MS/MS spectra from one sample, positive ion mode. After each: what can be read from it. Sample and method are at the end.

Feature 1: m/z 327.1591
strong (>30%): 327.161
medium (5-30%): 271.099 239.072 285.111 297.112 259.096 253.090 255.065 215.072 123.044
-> Neutral losses: C3H6 to 285.111, C5H8 to 259.096. Composition C20H23O4+; not identified further. This scan alone may not settle the call. Retention 768 s.

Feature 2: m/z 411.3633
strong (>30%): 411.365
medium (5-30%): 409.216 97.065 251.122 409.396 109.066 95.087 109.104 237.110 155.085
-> Fragments with one fitting formula: 155.085 C12H11+, 97.065 C6H9O+. Retention 768 s.

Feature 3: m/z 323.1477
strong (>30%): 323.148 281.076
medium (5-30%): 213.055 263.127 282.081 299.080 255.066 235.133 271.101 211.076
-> Neutral losses: C2H4O2 to 263.127. Retention 768 s.

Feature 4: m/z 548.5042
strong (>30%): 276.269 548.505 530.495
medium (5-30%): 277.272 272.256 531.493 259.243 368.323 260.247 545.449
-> Neutral losses: H2O to 530.495. Fragment formulas: 530.495 C35H64NO2+, 276.269 C19H34N+, 259.243 C19H31+. Tentatively the lipid Cer 35:3;O2 (C35H65NO3, [M+H]+). Retention 769 s.

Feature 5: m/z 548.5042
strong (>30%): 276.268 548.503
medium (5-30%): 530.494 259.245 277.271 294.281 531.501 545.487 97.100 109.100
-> Neutral losses: H2O to 530.494. Main product ions: 530.494 C35H64NO2+, 276.268 C19H34N+. Probably Cer 35:3;O2, C35H65NO3, as [M+H]+. Retention 770 s.

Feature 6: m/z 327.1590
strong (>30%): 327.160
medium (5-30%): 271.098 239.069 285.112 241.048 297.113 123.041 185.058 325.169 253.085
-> Neutral losses: C3H6 to 285.112. Assigned ions: 297.113 C18H17O4+, 285.112 C17H17O4+, 253.085 C16H13O3+, 239.069 C15H11O3+. Likely formula C20H22O4 ([M+H]+, ion C20H23O4+). Retention 771 s.

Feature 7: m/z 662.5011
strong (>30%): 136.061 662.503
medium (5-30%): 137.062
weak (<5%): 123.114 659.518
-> Likely formula C40H63N5O3 ([M+H]+, ion C40H64N5O3+). Retention 771 s.
Structure candidates for C40H63N5O3 [M+H]+, most likely first: adenosylhopane, CC(CCC1OC(n2cnc3c(N)ncnc32)C(O)C1O)C1CCC2(C)C1CCC1(C)C2CCC2C3(C)CCCC(C)(C)C3CCC21C: 52%; none of these: 48%

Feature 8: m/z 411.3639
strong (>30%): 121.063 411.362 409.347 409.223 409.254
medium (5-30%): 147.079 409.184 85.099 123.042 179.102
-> Tentative composition C29H47O+. This scan alone may not settle the call. Much of the strong signal is not assigned to this ion. Retention 771 s.

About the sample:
Organism or sample type: Citrus sinensis
Acquired on: maXis 4G
Preparation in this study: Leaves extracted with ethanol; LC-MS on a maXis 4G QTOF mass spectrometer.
Method: maXis 4G LC-MS
Material: leaf
Extract: ethanol
Data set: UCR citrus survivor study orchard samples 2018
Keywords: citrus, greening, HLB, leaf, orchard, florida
